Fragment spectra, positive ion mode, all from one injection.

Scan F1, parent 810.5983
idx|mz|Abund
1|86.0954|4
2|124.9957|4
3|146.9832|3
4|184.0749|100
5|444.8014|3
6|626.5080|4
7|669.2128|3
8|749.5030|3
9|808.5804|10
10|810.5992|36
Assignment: Ion C46H85NO8P+, likely [M+H]+ of C46H84NO8P; structure open. Class: Glycerophospholipids. (p = 0.98). It comes off at 556 s.

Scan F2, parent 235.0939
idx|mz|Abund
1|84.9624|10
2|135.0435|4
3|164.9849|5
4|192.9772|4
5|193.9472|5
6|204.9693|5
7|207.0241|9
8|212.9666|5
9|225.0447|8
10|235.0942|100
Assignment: Best ion formula, uncertain: C11H16NaO4+. Another ion of the same compound would help confirm this. It comes off at 221 s.

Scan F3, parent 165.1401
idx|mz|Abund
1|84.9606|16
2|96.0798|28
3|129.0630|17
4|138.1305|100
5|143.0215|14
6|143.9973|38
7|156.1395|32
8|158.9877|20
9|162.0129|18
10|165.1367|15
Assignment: Best ion formula, uncertain: C10H17N2+. This scan alone may not settle the call. Some main peaks are unassigned, so the spectrum may be mixed. It comes off at 350 s.

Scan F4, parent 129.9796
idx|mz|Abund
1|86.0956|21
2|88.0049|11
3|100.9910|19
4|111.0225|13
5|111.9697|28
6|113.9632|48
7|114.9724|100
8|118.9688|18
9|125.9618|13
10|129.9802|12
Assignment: Precursor loses H2O to 111.9697. It comes off at 826 s.

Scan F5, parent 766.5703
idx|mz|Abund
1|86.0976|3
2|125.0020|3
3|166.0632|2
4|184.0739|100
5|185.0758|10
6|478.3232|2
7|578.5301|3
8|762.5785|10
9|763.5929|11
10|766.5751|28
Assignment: Best ion formula, uncertain: C44H81NO7P+. Class: Glycerophospholipids. (p = 0.76). It comes off at 648 s.
Fragment ions: 766.5751: precursor | 184.0739: C5H15NO4P+

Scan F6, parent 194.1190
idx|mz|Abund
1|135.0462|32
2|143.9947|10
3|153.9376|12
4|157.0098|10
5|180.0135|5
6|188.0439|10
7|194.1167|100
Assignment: Best ion formula, uncertain: C11H16NO2+. This scan alone may not settle the call. It comes off at 505 s.

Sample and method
Instrument: maXis
Study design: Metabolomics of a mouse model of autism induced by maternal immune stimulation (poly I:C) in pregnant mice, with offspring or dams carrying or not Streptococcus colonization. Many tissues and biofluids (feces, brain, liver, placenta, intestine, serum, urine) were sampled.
Run type: blank
Data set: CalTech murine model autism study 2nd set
